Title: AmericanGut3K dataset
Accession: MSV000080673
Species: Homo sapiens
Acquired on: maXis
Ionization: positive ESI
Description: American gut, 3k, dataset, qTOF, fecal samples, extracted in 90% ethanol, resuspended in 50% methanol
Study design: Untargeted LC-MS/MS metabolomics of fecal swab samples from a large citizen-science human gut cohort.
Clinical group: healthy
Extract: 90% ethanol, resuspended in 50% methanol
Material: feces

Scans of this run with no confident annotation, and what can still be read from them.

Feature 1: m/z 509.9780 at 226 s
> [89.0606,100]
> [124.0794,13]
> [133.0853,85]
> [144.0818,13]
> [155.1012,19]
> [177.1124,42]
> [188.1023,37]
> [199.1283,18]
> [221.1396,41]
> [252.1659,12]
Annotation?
Unknown.

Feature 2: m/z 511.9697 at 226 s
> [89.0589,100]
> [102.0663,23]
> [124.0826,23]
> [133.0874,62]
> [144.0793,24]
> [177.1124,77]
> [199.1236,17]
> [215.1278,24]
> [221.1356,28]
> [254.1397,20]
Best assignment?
Fragments with one fitting formula: 89.0589 C4H9O2+.

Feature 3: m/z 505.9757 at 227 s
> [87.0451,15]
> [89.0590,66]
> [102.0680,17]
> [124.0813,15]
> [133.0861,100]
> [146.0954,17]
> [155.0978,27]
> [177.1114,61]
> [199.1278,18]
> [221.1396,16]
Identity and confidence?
Fragments with one fitting formula: 146.0954 C10H12N+, 133.0861 C6H13O3+, 89.0590 C4H9O2+.

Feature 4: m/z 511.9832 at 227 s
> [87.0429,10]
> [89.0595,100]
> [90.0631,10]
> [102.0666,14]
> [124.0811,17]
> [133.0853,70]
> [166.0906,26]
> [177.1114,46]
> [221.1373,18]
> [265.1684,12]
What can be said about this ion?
Fragments with one fitting formula: 89.0595 C4H9O2+, 87.0429 C4H7O2+.

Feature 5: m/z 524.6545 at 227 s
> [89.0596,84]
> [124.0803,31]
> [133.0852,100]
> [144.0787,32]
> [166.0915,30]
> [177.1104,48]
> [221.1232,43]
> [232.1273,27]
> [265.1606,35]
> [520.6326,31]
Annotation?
Fragments with one fitting formula: 89.0596 C4H9O2+.

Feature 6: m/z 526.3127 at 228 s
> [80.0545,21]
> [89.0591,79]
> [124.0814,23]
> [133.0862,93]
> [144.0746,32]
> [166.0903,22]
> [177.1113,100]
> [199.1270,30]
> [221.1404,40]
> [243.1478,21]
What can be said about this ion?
Fragments with one fitting formula: 133.0862 C6H13O3+, 89.0591 C4H9O2+.

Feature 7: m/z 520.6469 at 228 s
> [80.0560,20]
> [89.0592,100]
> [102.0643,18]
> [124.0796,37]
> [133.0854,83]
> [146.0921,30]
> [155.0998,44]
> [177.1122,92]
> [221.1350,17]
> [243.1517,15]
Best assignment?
Fragments with one fitting formula: 89.0592 C4H9O2+.

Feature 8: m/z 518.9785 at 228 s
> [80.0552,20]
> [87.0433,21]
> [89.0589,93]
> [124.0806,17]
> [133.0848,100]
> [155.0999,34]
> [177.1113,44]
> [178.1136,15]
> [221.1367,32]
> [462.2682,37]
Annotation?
Fragments with one fitting formula: 89.0589 C4H9O2+, 87.0433 C4H7O2+.
